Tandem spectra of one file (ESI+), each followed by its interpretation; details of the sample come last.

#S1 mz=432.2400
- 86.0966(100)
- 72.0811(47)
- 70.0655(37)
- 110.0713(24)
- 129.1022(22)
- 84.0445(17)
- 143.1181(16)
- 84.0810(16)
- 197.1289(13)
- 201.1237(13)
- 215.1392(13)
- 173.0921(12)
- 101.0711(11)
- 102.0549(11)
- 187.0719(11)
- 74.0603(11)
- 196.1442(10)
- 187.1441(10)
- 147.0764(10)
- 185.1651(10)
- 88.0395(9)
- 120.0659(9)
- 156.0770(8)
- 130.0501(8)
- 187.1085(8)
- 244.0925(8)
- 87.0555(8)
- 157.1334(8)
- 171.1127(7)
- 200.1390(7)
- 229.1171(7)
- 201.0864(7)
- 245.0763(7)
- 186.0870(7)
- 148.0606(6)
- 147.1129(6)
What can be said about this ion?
Small ions: 173.0921 C7H13N2O3+, 143.1181 C7H15N2O+, 110.0713 C5H8N3+, 86.0966 C5H12N+, 84.0810 C5H10N+, 84.0445 C4H6NO+, 72.0811 C4H10N+, 70.0655 C4H8N+. Retention 0.5 min.

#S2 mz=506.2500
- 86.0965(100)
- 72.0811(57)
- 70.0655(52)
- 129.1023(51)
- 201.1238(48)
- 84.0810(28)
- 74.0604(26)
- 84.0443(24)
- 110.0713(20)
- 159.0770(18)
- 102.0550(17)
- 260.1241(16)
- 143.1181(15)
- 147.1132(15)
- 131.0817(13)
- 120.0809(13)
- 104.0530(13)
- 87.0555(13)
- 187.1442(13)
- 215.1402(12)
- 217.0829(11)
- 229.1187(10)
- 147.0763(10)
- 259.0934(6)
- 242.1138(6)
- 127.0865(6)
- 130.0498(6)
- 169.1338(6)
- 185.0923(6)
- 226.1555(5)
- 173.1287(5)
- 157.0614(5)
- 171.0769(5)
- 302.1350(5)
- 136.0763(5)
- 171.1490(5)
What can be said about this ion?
Candidate ion formulas, none certain: C25H36N3O8+ (96% of fragment height). Small ions: 159.0770 C6H11N2O3+, 110.0713 C5H8N3+, 86.0965 C5H12N+, 84.0810 C5H10N+, 84.0443 C4H6NO+, 74.0604 C3H8NO+, 72.0811 C4H10N+, 70.0655 C4H8N+. Retention 0.6 min.

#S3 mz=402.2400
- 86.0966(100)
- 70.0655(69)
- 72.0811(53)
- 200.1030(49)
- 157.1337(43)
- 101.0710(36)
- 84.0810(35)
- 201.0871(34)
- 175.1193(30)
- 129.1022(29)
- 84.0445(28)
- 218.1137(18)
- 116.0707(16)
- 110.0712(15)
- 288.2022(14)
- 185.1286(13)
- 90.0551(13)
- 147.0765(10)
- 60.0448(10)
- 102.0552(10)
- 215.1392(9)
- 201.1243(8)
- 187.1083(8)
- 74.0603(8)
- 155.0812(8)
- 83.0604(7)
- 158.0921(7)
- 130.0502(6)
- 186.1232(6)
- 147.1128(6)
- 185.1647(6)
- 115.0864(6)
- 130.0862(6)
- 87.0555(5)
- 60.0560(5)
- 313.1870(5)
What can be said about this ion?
Small ions: 157.1337 C8H17N2O+, 116.0707 C5H10NO2+, 101.0710 C4H9N2O+, 86.0966 C5H12N+, 84.0810 C5H10N+, 84.0445 C4H6NO+, 72.0811 C4H10N+, 70.0655 C4H8N+. Retention 0.5 min.

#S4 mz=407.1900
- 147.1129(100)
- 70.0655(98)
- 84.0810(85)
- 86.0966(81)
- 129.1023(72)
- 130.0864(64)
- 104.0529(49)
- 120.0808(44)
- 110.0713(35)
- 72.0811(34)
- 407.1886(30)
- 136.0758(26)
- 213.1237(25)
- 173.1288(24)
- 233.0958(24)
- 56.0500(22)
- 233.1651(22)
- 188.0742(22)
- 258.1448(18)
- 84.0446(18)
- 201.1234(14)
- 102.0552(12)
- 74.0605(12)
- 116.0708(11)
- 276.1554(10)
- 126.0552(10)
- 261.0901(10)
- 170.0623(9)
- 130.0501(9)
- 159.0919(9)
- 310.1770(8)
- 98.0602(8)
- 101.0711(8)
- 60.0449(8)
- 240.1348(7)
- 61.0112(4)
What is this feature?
Ion formula probably C17H28N4NaO6+. This ion alone may not settle the call. (p = 0.89). Retention 0.6 min.

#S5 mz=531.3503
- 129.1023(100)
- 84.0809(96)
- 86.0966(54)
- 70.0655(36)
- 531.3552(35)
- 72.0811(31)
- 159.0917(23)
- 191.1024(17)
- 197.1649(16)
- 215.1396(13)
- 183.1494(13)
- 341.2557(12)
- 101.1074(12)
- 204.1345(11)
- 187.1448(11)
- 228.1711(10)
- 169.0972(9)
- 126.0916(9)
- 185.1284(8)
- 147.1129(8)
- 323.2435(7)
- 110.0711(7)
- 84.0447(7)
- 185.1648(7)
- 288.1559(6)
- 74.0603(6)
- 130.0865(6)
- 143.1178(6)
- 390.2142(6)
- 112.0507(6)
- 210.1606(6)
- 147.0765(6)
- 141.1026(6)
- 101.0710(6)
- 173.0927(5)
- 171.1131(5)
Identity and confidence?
Assigned ions: 86.0966 C5H12N+, 84.0809 C5H10N+, 72.0811 C4H10N+, 70.0655 C4H8N+. C24H47N6O7+; most likely C24H46N6O7 as [M+H]+. No structure assigned. Likely class: Carboxylic acids and derivatives. (p = 0.80). Retention 0.5 min.

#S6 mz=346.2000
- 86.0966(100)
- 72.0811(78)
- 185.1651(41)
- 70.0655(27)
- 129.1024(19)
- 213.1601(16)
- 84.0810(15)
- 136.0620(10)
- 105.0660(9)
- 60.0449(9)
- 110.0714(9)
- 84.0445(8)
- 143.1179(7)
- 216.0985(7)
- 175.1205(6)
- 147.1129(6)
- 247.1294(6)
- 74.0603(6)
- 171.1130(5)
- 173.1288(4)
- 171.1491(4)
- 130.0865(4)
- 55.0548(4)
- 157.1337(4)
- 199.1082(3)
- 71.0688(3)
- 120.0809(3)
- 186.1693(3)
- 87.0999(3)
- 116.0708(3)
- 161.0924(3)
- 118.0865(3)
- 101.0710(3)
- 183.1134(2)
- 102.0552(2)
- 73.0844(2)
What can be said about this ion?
Small ions: 136.0620 C5H6N5+, 110.0714 C5H8N3+, 105.0660 C3H9N2O2+, 86.0966 C5H12N+, 84.0810 C5H10N+, 72.0811 C4H10N+, 70.0655 C4H8N+, 60.0449 C2H6NO+. Retention 0.5 min.

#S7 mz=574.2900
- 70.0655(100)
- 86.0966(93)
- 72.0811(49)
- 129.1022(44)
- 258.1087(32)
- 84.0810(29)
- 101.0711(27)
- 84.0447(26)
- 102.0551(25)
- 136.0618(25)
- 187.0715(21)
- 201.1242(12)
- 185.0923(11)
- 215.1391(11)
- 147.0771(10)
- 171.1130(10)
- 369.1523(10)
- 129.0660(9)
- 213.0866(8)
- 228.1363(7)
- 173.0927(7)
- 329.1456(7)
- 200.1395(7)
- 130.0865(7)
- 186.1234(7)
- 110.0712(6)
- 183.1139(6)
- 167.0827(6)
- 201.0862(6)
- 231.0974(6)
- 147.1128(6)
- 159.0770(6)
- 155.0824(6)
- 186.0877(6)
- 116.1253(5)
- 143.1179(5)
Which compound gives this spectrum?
Small ions: 136.0618 C5H6N5+, 102.0551 C4H8NO2+, 101.0711 C4H9N2O+, 86.0966 C5H12N+, 84.0810 C5H10N+, 84.0447 C4H6NO+, 72.0811 C4H10N+, 70.0655 C4H8N+. Retention 0.6 min.

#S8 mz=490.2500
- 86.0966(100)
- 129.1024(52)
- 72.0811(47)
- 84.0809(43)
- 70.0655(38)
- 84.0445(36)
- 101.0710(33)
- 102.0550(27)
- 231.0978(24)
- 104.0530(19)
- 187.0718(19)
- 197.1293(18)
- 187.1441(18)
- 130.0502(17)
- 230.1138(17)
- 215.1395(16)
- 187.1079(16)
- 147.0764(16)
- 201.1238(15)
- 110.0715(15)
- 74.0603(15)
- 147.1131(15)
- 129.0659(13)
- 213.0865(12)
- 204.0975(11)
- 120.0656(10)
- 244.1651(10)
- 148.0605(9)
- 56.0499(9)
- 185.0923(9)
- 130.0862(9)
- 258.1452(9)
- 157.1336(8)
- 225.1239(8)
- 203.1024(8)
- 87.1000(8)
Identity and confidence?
Ion formula probably C20H36N5O9+. A better scan would help confirm this. (p = 0.77). Retention 0.5 min.

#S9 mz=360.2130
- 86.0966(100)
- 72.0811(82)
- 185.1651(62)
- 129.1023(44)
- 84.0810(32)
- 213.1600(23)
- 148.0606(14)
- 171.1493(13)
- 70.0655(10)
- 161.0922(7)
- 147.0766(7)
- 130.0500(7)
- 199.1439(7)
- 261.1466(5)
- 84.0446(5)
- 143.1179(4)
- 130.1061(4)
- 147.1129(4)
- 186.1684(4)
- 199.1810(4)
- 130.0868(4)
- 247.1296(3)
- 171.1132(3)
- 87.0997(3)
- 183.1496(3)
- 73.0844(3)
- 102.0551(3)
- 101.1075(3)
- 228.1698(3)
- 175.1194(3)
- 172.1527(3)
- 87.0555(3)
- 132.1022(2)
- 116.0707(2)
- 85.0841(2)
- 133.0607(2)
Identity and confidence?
Main product ions: 86.0966 C5H12N+, 72.0811 C4H10N+. [M+H]+ of C16H29N3O6; a weak lead is Leu-Val-Glu, CC(C)CC(N)C(=O)NC(C(=O)NC(CCC(=O)O)C(=O)O)C(C)C or something close to it. Likely class: Polypeptides. (p = 0.51). Retention 0.6 min.
Structure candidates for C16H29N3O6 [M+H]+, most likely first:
Val-Ile-Glu, CCC(C)C(NC(=O)C(N)C(C)C)C(=O)NC(CCC(=O)O)C(=O)O: 0.06
Leu-Val-Glu, CC(C)CC(N)C(=O)NC(C(=O)NC(CCC(=O)O)C(=O)O)C(C)C: 0.04
Ile-Val-Glu, CCC(C)C(N)C(=O)NC(C(=O)NC(CCC(=O)O)C(=O)O)C(C)C: 0.04
other: 0.86

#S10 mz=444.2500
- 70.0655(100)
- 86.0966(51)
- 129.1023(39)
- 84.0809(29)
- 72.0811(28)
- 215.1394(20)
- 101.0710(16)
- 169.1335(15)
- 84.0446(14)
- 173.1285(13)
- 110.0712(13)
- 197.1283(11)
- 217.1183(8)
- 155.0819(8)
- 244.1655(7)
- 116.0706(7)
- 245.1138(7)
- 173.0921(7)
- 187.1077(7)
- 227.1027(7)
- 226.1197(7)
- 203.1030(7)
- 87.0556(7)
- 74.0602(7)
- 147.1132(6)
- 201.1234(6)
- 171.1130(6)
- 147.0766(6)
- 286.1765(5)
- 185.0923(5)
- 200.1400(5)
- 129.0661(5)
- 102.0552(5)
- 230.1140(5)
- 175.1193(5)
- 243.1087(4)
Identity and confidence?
Candidate ion formulas, none certain: C24H34N3O5+ (100% of fragment height). Small ions: 173.1285 C8H17N2O2+, 169.1335 C9H17N2O+, 101.0710 C4H9N2O+, 86.0966 C5H12N+, 84.0809 C5H10N+, 84.0446 C4H6NO+, 72.0811 C4H10N+, 70.0655 C4H8N+. Retention 0.5 min.

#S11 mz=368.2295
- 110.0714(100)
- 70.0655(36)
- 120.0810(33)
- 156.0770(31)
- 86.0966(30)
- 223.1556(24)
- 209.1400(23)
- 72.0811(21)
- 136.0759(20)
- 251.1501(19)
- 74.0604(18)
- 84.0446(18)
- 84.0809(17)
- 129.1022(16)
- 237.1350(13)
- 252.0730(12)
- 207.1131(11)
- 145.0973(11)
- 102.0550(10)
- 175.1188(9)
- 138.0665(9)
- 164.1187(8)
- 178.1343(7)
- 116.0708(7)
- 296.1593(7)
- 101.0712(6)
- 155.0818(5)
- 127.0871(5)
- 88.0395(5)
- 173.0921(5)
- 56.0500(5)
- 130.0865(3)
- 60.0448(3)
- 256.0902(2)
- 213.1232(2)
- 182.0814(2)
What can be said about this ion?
Fragments: 120.0810 C8H10N+, 110.0714 C5H8N3+, 70.0655 C4H8N+. [M+H]+ of C17H29N5O4; a weak lead is CC(C)CC(N)C(=O)NC(Cc1cnc[nH]1)C(=O)NC(C(=O)O)C(C)C or something close to it. (p = 0.51). Retention 0.6 min.

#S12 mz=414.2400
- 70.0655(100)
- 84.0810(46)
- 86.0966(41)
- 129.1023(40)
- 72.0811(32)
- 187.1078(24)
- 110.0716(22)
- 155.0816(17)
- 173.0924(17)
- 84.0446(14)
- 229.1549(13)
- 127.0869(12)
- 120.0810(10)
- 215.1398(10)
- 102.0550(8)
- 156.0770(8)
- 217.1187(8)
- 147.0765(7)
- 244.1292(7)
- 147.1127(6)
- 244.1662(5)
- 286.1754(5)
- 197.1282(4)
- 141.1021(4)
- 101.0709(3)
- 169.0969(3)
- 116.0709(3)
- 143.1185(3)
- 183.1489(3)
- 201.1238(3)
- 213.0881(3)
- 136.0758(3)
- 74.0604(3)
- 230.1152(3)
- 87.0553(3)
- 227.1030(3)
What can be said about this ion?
Candidate ion formulas, none certain: C23H32N3O4+ (100% of fragment height). Small ions: 173.0924 C7H13N2O3+, 155.0816 C7H11N2O2+, 127.0869 C6H11N2O+, 86.0966 C5H12N+, 84.0810 C5H10N+, 84.0446 C4H6NO+, 72.0811 C4H10N+, 70.0655 C4H8N+. Retention 0.6 min.

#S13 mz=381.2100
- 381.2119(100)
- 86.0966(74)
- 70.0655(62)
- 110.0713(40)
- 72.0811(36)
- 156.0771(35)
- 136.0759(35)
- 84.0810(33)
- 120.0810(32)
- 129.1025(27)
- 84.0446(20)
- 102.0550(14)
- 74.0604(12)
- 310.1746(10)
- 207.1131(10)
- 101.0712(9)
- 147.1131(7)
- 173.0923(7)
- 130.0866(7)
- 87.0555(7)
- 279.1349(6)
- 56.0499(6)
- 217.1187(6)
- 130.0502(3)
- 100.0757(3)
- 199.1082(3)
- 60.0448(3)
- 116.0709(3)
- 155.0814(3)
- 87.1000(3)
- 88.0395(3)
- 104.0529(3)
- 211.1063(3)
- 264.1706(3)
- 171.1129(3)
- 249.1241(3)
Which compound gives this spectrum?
Small ions: 156.0771 C6H10N3O2+, 136.0759 C8H10NO+, 120.0810 C8H10N+, 110.0713 C5H8N3+, 86.0966 C5H12N+, 84.0810 C5H10N+, 72.0811 C4H10N+, 70.0655 C4H8N+. Retention 0.6 min.

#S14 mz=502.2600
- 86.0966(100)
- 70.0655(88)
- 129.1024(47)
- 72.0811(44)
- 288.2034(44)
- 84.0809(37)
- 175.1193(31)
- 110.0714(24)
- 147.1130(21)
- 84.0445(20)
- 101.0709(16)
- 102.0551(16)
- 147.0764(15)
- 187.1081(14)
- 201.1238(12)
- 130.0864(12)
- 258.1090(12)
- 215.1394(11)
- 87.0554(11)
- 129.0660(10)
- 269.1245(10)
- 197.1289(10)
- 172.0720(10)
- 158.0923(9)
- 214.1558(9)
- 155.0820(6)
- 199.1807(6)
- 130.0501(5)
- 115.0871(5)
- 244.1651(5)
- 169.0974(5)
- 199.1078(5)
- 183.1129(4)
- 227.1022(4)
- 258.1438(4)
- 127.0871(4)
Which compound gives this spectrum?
Small ions: 147.1130 C6H15N2O2+, 110.0714 C5H8N3+, 101.0709 C4H9N2O+, 86.0966 C5H12N+, 84.0809 C5H10N+, 84.0445 C4H6NO+, 72.0811 C4H10N+, 70.0655 C4H8N+. Retention 0.6 min.

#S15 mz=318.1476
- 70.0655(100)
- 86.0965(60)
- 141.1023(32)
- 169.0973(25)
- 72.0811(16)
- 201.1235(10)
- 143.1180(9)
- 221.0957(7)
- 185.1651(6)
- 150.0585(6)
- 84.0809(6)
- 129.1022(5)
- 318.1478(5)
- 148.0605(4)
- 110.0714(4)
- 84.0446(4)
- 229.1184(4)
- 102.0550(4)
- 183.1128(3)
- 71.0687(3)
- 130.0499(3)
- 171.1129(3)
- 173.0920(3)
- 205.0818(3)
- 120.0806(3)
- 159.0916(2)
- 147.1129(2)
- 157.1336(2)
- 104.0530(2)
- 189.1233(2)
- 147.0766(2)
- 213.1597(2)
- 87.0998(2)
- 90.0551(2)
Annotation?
Fragment formulas: 201.1235 C9H17N2O3+, 169.0973 C8H13N2O2+, 141.1023 C7H13N2O+, 86.0965 C5H12N+, 72.0811 C4H10N+, 70.0655 C4H8N+. [M+H]+ of C13H23N3O4S; a weak lead is Pro-Ala-Met, CSCCC(NC(=O)C(C)NC(=O)C1CCCN1)C(=O)O or something close to it. Likely class: Carboxylic acids and derivatives. (p = 0.55). Retention 0.5 min.
Structure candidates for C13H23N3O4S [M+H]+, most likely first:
Pro-Ala-Met, CSCCC(NC(=O)C(C)NC(=O)C1CCCN1)C(=O)O: 0.55
other: 0.45

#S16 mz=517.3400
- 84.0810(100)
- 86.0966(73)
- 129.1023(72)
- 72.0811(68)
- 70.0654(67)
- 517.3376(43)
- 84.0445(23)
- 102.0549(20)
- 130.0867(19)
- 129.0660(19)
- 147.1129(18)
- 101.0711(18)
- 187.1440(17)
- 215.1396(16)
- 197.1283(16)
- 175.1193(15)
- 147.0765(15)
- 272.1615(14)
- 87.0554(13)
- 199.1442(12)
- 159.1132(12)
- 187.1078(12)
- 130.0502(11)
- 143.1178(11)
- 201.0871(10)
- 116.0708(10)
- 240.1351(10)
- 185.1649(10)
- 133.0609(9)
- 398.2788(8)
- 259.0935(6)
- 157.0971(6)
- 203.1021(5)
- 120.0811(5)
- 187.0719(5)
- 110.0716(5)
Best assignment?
Small ions: 130.0867 C6H12NO2+, 129.0660 C5H9N2O2+, 102.0549 C4H8NO2+, 86.0966 C5H12N+, 84.0810 C5H10N+, 84.0445 C4H6NO+, 72.0811 C4H10N+, 70.0654 C4H8N+. Retention 0.6 min.

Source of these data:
Species: Mus musculus
Acquired on: Q Exactive
Preparation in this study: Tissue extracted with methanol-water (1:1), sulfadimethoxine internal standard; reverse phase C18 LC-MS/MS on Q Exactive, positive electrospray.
Sample metadata: extract: methanol-water (1:1); method: reverse phase C18, positive ESI, Q Exactive; material: jejunum
Study: ABX 3D Mouse Plates 1-16
